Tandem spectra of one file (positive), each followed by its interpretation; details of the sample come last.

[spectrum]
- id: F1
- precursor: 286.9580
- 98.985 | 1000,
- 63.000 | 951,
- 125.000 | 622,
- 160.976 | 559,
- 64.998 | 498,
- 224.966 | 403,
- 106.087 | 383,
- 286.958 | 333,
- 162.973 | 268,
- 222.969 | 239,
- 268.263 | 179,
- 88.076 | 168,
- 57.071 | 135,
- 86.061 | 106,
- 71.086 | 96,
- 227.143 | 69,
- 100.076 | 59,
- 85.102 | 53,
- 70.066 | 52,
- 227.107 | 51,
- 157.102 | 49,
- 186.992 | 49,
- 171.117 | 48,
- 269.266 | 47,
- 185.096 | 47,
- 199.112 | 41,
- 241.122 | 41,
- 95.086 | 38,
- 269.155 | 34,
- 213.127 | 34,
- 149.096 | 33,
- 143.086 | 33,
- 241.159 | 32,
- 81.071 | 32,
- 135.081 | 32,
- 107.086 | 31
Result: Best ion formula, uncertain: C6H13Cl3O4P+. What was isolated is the M+2 isotope of that ion. It comes off at 518 s.

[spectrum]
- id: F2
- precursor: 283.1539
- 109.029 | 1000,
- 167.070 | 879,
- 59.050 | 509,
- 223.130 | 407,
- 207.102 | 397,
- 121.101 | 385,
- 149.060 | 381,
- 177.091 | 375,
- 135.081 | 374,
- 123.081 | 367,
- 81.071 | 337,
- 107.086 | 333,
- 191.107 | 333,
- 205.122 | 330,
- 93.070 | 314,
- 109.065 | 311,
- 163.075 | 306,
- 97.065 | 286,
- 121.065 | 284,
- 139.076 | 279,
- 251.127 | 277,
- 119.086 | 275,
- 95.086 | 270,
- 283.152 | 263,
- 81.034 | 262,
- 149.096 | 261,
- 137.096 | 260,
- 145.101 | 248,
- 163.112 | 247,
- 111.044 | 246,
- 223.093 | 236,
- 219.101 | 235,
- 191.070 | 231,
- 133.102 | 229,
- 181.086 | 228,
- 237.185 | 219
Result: Ion C15H23O5+, likely [M+H]+ of C15H22O5; structure open. Confidence 0.78. It comes off at 518 s.
Peaks: 283.152 = C15H23O5+ precursor; 207.102 = C12H15O3+ loss of C3H8O2; 205.122 = C13H17O2+ loss of C2H6O3; 191.107 = C12H15O2+ loss of C3H8O3; 181.086 = C10H13O3+; 177.091 = C11H13O2+; 167.070 = C9H11O3+; 163.112 = C11H15O+; 163.075 = C10H11O2+; 149.096 = C10H13O+; 149.060 = C9H9O2+; 145.101 = C11H13+; 139.076 = C8H11O2+; 137.096 = C9H13O+; 135.081 = C9H11O+; 121.065 = C8H9O+; 119.086 = C9H11+; 111.044 = C6H7O2+; 109.065 = C7H9O+; 109.029 = C6H5O2+; 107.086 = C8H11+; 97.065 = C6H9O+; 95.086 = C7H11+; 93.070 = C7H9+; 81.071 = C6H9+; 81.034 = C5H5O+; 59.050 = C3H7O+

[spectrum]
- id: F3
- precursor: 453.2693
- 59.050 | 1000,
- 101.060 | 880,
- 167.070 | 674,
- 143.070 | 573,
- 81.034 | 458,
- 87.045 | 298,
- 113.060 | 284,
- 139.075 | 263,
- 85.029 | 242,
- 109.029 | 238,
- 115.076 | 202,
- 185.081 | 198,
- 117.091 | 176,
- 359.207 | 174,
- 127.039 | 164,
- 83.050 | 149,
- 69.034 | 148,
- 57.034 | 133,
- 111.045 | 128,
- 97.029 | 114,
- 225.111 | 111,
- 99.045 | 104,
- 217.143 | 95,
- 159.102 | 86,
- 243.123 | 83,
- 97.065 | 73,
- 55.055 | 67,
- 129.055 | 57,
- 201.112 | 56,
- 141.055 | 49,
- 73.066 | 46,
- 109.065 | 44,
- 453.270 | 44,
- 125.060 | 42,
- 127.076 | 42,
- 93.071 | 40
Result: Ion C21H41O10+, likely [M+H]+ of C21H40O10; structure open. Confidence 0.77. It comes off at 519 s.
Peaks: 453.270 = C21H41O10+ precursor; 359.207 = C18H31O7+ loss of C3H10O3; 243.123 = C12H19O5+; 201.112 = C10H17O4+; 185.081 = C9H13O4+; 167.070 = C9H11O3+; 159.102 = C8H15O3+; 143.070 = C7H11O3+; 141.055 = C7H9O3+; 139.075 = C8H11O2+; 129.055 = C6H9O3+; 127.076 = C7H11O2+; 127.039 = C6H7O3+; 125.060 = C7H9O2+; 117.091 = C6H13O2+; 115.076 = C6H11O2+; 113.060 = C6H9O2+; 111.045 = C6H7O2+; 109.065 = C7H9O+; 109.029 = C6H5O2+; 101.060 = C5H9O2+; 99.045 = C5H7O2+; 97.065 = C6H9O+; 97.029 = C5H5O2+; 87.045 = C4H7O2+; 85.029 = C4H5O2+; 83.050 = C5H7O+; 81.034 = C5H5O+; 73.066 = C4H9O+; 69.034 = C4H5O+; 59.050 = C3H7O+; 57.034 = C3H5O+; 55.055 = C4H7+

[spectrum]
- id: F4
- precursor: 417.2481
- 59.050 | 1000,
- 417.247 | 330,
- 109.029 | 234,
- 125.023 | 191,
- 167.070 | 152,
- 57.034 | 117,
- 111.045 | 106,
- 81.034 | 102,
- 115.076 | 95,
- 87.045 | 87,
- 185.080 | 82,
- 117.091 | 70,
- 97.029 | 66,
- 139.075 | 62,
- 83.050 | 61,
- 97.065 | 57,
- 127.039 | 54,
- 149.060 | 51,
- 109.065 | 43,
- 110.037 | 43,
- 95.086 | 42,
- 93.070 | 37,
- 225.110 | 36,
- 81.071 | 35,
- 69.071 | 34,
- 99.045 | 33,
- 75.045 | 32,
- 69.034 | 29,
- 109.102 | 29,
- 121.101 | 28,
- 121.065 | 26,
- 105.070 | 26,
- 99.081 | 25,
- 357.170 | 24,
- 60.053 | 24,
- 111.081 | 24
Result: Best ion formula, uncertain: C21H37O8+. Confidence 0.61. It comes off at 519 s.
Peaks: 417.247 = C21H37O8+ precursor; 185.080 = C9H13O4+; 167.070 = C9H11O3+; 149.060 = C9H9O2+; 139.075 = C8H11O2+; 127.039 = C6H7O3+; 125.023 = C6H5O3+; 117.091 = C6H13O2+; 115.076 = C6H11O2+; 111.045 = C6H7O2+; 109.065 = C7H9O+; 109.029 = C6H5O2+; 97.065 = C6H9O+; 97.029 = C5H5O2+; 95.086 = C7H11+; 87.045 = C4H7O2+; 83.050 = C5H7O+; 81.034 = C5H5O+; 59.050 = C3H7O+; 57.034 = C3H5O+

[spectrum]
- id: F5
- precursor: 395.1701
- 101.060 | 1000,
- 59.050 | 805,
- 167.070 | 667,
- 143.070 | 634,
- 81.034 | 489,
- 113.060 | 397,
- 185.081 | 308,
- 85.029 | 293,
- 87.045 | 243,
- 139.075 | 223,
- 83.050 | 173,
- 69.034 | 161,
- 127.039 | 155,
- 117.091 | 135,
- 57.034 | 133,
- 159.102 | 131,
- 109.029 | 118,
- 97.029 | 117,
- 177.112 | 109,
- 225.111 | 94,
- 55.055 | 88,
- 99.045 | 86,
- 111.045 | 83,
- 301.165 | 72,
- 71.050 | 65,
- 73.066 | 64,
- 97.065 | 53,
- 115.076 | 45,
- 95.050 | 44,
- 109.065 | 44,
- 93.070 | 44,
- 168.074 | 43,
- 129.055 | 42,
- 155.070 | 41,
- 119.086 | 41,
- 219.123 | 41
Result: Ion C20H27O8+, likely [M+H]+ of C20H26O8; structure open. Confidence 0.72. It comes off at 520 s.
Peaks: 219.123 = C10H19O5+; 185.081 = C9H13O4+; 177.112 = C8H17O4+; 167.070 = C9H11O3+; 159.102 = C8H15O3+; 155.070 = C8H11O3+; 143.070 = C7H11O3+; 139.075 = C8H11O2+; 129.055 = C6H9O3+; 127.039 = C6H7O3+; 119.086 = C9H11+; 117.091 = C6H13O2+; 115.076 = C6H11O2+; 113.060 = C6H9O2+; 111.045 = C6H7O2+; 109.065 = C7H9O+; 109.029 = C6H5O2+; 101.060 = C5H9O2+; 99.045 = C5H7O2+; 97.065 = C6H9O+; 97.029 = C5H5O2+; 95.050 = C6H7O+; 93.070 = C7H9+; 87.045 = C4H7O2+; 85.029 = C4H5O2+; 83.050 = C5H7O+; 81.034 = C5H5O+; 73.066 = C4H9O+; 71.050 = C4H7O+; 69.034 = C4H5O+; 59.050 = C3H7O+; 57.034 = C3H5O+; 55.055 = C4H7+

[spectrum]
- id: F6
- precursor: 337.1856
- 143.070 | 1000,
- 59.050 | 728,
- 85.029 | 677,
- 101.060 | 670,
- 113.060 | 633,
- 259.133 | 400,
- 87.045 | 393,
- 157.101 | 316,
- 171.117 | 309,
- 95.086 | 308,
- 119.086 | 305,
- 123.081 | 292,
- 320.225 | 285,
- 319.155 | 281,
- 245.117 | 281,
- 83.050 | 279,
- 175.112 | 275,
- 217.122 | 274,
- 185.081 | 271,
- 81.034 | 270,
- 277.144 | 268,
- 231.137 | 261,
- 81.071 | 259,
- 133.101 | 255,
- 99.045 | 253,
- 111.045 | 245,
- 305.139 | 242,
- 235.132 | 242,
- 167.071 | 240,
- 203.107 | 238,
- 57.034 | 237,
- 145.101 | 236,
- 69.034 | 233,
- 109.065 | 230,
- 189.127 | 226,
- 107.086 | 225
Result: Ion C15H29O8+, likely [M+H]+ of C15H28O8; structure open. Confidence 0.81. It comes off at 520 s.
Peaks: 217.122 = C14H17O2+; 203.107 = C13H15O2+; 185.081 = C9H13O4+; 175.112 = C12H15O+; 171.117 = C13H15+; 167.071 = C9H11O3+; 157.101 = C12H13+; 145.101 = C11H13+; 143.070 = C7H11O3+; 119.086 = C9H11+; 113.060 = C6H9O2+; 111.045 = C6H7O2+; 109.065 = C7H9O+; 107.086 = C8H11+; 101.060 = C5H9O2+; 99.045 = C5H7O2+; 95.086 = C7H11+; 87.045 = C4H7O2+; 85.029 = C4H5O2+; 83.050 = C5H7O+; 81.071 = C6H9+; 81.034 = C5H5O+; 69.034 = C4H5O+; 59.050 = C3H7O+; 57.034 = C3H5O+

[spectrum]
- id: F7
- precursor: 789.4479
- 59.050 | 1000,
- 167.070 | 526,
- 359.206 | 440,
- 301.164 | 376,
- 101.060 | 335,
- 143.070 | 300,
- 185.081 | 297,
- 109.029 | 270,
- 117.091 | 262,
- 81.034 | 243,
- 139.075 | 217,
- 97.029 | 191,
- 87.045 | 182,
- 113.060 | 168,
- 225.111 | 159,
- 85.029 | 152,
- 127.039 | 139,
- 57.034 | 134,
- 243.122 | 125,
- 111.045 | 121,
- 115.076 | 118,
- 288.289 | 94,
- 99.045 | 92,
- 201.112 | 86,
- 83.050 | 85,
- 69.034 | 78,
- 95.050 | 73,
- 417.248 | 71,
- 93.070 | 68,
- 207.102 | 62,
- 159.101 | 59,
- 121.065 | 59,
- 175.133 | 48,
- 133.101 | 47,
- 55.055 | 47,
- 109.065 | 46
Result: Low-mass fragments fit 143.070 C7H11O3+, 127.039 C6H7O3+, 121.065 C8H9O+, 117.091 C6H13O2+, 115.076 C6H11O2+, 113.060 C6H9O2+, 111.045 C6H7O2+, 109.029 C6H5O2+, 101.060 C5H9O2+, 99.045 C5H7O2+, 97.029 C5H5O2+, 95.050 C6H7O+, 93.070 C7H9+, 87.045 C4H7O2+, 85.029 C4H5O2+, 83.050 C5H7O+, 81.034 C5H5O+, 69.034 C4H5O+. It comes off at 521 s.

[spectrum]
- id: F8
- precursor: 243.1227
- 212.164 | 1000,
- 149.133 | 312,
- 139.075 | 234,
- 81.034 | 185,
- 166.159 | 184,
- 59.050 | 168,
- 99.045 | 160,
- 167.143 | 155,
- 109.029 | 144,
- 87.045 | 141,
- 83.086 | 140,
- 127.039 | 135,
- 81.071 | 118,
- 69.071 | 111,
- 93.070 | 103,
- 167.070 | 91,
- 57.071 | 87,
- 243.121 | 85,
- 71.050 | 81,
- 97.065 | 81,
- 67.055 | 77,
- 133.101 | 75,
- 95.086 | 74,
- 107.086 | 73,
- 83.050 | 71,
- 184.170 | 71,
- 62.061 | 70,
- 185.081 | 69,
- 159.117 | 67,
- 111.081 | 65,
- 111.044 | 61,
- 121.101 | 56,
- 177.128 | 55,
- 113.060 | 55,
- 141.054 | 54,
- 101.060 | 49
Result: Ion C12H19O5+, likely [M+H]+ of C12H18O5; structure open. Confidence 0.80. It comes off at 522 s.
Peaks: 243.121 = C12H19O5+ precursor; 185.081 = C9H13O4+ loss of C3H6O; 167.070 = C9H11O3+ loss of C3H8O2; 141.054 = C7H9O3+; 139.075 = C8H11O2+; 127.039 = C6H7O3+; 113.060 = C6H9O2+; 111.081 = C7H11O+; 111.044 = C6H7O2+; 109.029 = C6H5O2+; 107.086 = C8H11+; 101.060 = C5H9O2+; 99.045 = C5H7O2+; 97.065 = C6H9O+; 95.086 = C7H11+; 93.070 = C7H9+; 87.045 = C4H7O2+; 83.086 = C6H11+; 83.050 = C5H7O+; 81.071 = C6H9+; 81.034 = C5H5O+; 71.050 = C4H7O+; 69.071 = C5H9+; 67.055 = C5H7+; 59.050 = C3H7O+; 57.071 = C4H9+

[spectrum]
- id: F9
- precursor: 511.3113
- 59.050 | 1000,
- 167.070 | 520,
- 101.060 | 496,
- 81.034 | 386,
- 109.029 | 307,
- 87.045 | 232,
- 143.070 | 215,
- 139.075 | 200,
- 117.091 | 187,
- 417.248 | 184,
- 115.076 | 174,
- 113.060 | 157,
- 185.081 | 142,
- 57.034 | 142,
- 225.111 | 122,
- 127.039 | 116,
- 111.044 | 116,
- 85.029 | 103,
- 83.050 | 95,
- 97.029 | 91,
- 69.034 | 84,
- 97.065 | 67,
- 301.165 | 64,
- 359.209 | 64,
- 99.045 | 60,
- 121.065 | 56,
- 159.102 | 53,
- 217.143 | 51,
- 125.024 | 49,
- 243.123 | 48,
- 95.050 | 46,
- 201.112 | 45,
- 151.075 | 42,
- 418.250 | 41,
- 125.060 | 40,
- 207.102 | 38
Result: Best ion formula, uncertain: C24H47O11+. Confidence 0.58. It comes off at 523 s.
Peaks: 417.248 = C21H37O8+ loss of C3H10O3; 243.123 = C12H19O5+; 217.143 = C11H21O4+; 201.112 = C10H17O4+; 185.081 = C9H13O4+; 167.070 = C9H11O3+; 159.102 = C8H15O3+; 151.075 = C9H11O2+; 143.070 = C7H11O3+; 139.075 = C8H11O2+; 127.039 = C6H7O3+; 125.060 = C7H9O2+; 125.024 = C6H5O3+; 121.065 = C8H9O+; 117.091 = C6H13O2+; 115.076 = C6H11O2+; 113.060 = C6H9O2+; 111.044 = C6H7O2+; 109.029 = C6H5O2+; 101.060 = C5H9O2+; 99.045 = C5H7O2+; 97.065 = C6H9O+; 97.029 = C5H5O2+; 95.050 = C6H7O+; 87.045 = C4H7O2+; 85.029 = C4H5O2+; 83.050 = C5H7O+; 81.034 = C5H5O+; 69.034 = C4H5O+; 59.050 = C3H7O+; 57.034 = C3H5O+

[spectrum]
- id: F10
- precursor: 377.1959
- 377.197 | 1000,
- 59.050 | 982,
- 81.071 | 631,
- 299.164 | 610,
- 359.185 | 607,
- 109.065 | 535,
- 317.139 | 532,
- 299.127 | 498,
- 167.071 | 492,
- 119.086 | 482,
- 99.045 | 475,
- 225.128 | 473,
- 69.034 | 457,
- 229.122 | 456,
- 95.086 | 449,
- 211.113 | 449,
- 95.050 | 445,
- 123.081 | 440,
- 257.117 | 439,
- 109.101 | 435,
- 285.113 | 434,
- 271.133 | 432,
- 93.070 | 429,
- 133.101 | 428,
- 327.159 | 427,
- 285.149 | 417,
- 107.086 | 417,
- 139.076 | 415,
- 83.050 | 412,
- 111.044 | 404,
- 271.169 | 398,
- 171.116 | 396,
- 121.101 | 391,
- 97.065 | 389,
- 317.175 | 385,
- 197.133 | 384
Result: Ion C21H29O6+, likely [M+H]+ of C21H28O6; structure open. Confidence 0.83. It comes off at 524 s.
Peaks: 377.197 = C21H29O6+ precursor; 359.185 = C21H27O5+ loss of H2O; 317.175 = C19H25O4+ loss of C2H4O2; 317.139 = C18H21O5+ loss of C3H8O; 299.164 = C19H23O3+ loss of C2H6O3; 285.149 = C18H21O3+ loss of C3H8O3; 257.117 = C16H17O3+; 229.122 = C15H17O2+; 225.128 = C16H17O+; 211.113 = C15H15O+; 197.133 = C15H17+; 167.071 = C9H11O3+; 139.076 = C8H11O2+; 119.086 = C9H11+; 111.044 = C6H7O2+; 109.101 = C8H13+; 109.065 = C7H9O+; 107.086 = C8H11+; 99.045 = C5H7O2+; 97.065 = C6H9O+; 95.086 = C7H11+; 95.050 = C6H7O+; 93.070 = C7H9+; 83.050 = C5H7O+; 81.071 = C6H9+; 69.034 = C4H5O+; 59.050 = C3H7O+
Ranked candidates for C21H28O6 [M+H]+: COC(=O)C1(C)CCCC2(C)C1CC1OC13C(=O)C1(C(C)C)OC1C1OC123 (0.06); COC1C2(C(C)C)OC2C2OC23C2(C)CCC4=C(COC4=O)C2CCC13O (0.06); COC1C(O)(C(C)C)CC2OC23C2(C)CCC4=C(COC4=O)C2CC2OC213 (0.04); something else (0.84)

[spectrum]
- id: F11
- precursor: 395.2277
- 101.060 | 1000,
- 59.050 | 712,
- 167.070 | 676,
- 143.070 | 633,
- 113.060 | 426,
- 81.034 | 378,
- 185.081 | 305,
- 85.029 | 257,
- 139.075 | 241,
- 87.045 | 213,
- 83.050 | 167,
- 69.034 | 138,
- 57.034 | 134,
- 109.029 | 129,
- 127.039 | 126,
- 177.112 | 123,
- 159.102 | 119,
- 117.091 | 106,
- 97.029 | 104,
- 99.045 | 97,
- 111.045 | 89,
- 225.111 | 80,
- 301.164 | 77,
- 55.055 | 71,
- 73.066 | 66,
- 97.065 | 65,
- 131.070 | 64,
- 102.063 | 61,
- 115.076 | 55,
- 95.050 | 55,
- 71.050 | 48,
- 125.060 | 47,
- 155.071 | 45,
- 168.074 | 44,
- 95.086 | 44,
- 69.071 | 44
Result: Best ion formula, uncertain: C18H35O9+. Confidence 0.59. It comes off at 525 s.
Peaks: 301.164 = C15H25O6+ loss of C3H10O3; 185.081 = C9H13O4+; 177.112 = C8H17O4+; 167.070 = C9H11O3+; 159.102 = C8H15O3+; 155.071 = C8H11O3+; 143.070 = C7H11O3+; 139.075 = C8H11O2+; 131.070 = C6H11O3+; 127.039 = C6H7O3+; 125.060 = C7H9O2+; 117.091 = C6H13O2+; 115.076 = C6H11O2+; 113.060 = C6H9O2+; 111.045 = C6H7O2+; 109.029 = C6H5O2+; 101.060 = C5H9O2+; 99.045 = C5H7O2+; 97.065 = C6H9O+; 97.029 = C5H5O2+; 95.086 = C7H11+; 95.050 = C6H7O+; 87.045 = C4H7O2+; 85.029 = C4H5O2+; 83.050 = C5H7O+; 81.034 = C5H5O+; 73.066 = C4H9O+; 71.050 = C4H7O+; 69.071 = C5H9+; 69.034 = C4H5O+; 59.050 = C3H7O+; 57.034 = C3H5O+; 55.055 = C4H7+

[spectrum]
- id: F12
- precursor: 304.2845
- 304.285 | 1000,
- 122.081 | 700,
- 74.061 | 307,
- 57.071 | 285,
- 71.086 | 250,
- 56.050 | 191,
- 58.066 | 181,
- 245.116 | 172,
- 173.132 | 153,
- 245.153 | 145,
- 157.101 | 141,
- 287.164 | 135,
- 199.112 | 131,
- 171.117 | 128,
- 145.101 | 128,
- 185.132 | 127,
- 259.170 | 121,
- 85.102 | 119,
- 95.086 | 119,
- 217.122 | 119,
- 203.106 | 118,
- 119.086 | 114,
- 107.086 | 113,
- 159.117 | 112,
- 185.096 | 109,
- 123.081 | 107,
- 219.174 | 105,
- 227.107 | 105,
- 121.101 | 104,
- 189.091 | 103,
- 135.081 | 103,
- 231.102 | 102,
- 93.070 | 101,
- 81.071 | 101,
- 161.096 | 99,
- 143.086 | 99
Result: Best ion formula, uncertain: C17H38NO3+. It comes off at 526 s.

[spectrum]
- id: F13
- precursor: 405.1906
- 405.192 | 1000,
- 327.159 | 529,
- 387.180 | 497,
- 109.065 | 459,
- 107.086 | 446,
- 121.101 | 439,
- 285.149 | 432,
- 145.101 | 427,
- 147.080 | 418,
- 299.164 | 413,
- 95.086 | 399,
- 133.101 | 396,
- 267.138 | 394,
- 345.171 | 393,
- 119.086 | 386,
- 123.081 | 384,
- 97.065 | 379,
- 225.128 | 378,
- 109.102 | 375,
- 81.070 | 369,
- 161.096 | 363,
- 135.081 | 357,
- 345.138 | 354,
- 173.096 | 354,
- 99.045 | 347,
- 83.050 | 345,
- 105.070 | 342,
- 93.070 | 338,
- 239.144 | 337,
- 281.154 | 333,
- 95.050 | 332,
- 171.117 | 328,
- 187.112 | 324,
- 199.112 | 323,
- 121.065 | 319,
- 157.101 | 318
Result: Ion C22H29O7+, likely [M+H]+ of C22H28O7; structure open. Confidence 0.84. It comes off at 527 s.
Peaks: 405.192 = C22H29O7+ precursor; 387.180 = C22H27O6+ loss of H2O; 345.171 = C20H25O5+ loss of C2H4O2; 285.149 = C18H21O3+; 281.154 = C19H21O2+; 267.138 = C18H19O2+; 239.144 = C17H19O+; 225.128 = C16H17O+; 199.112 = C14H15O+; 187.112 = C13H15O+; 173.096 = C12H13O+; 171.117 = C13H15+; 161.096 = C11H13O+; 157.101 = C12H13+; 147.080 = C10H11O+; 145.101 = C11H13+; 135.081 = C9H11O+; 121.065 = C8H9O+; 119.086 = C9H11+; 109.102 = C8H13+; 109.065 = C7H9O+; 107.086 = C8H11+; 105.070 = C8H9+; 99.045 = C5H7O2+; 97.065 = C6H9O+; 95.086 = C7H11+; 95.050 = C6H7O+; 93.070 = C7H9+; 83.050 = C5H7O+; 81.070 = C6H9+

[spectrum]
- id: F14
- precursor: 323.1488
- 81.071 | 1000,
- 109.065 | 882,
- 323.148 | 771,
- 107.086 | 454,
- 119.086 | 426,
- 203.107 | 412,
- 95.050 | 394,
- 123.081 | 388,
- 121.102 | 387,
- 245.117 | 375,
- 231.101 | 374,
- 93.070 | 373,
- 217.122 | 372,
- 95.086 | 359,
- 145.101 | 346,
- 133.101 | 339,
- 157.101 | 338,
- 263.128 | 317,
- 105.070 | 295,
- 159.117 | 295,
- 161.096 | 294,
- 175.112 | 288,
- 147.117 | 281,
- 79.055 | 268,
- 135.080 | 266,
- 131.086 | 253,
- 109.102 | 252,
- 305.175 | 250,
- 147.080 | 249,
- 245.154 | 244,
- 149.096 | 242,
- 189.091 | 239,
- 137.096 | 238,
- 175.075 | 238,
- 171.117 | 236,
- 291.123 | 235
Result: Mass differences fit CH4O to 291.123, C2H4O2 to 263.128, C6H10O5 to 161.096, C6H8O6 to 147.117. Tentative formulas, best first: C17H23O6+ 0.86. Top candidate: [M+H]+ of C17H22O6. Assuming C17H23O6+: main product ions: 291.123 C16H19O5+, 263.128 C15H19O4+, 245.154 C16H21O2+, 245.117 C15H17O3+, 217.122 C14H17O2+, 203.107 C13H15O2+, 189.091 C12H13O2+, 175.112 C12H15O+, 175.075 C11H11O2+, 171.117 C13H15+, 161.096 C11H13O+, 159.117 C12H15+, 157.101 C12H13+, 149.096 C10H13O+, 147.117 C11H15+, 147.080 C10H11O+, 145.101 C11H13+, 137.096 C9H13O+, 135.080 C9H11O+, 131.086 C10H11+, 119.086 C9H11+, 109.102 C8H13+, 109.065 C7H9O+, 107.086 C8H11+, 105.070 C8H9+, 95.086 C7H11+, 95.050 C6H7O+, 93.070 C7H9+, 81.071 C6H9+, 79.055 C6H7+. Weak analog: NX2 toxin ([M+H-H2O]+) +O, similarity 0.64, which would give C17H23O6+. It comes off at 528 s.

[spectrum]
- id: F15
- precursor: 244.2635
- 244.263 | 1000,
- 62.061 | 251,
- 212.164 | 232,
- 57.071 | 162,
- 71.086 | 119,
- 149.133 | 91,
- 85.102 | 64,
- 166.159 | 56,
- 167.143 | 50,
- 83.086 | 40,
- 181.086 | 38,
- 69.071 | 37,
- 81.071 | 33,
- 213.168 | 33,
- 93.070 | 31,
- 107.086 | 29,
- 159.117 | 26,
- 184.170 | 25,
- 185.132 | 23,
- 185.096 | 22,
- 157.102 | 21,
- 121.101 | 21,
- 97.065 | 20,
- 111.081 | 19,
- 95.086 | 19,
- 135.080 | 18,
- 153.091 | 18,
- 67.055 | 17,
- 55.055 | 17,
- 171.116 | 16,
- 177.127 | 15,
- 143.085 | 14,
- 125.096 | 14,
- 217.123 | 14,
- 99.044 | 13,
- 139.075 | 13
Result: Ion C15H34NO+, likely [M+H]+ of C15H33NO; structure open. Confidence 0.86. It comes off at 531 s.
Peaks: 244.263 = C15H34NO+ precursor; 95.086 = C7H11+; 85.102 = C6H13+; 83.086 = C6H11+; 81.071 = C6H9+; 71.086 = C5H11+; 69.071 = C5H9+; 67.055 = C5H7+; 62.061 = C2H8NO+; 57.071 = C4H9+; 55.055 = C4H7+

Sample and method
Source given for the study: environmental samples
Preparation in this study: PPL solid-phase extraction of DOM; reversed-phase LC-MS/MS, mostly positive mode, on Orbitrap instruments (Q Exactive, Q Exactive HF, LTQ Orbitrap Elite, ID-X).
Run details: method: laboratory 12; extract: PPL solid-phase extraction; material: algae extract 15% in marine DOM
Dataset: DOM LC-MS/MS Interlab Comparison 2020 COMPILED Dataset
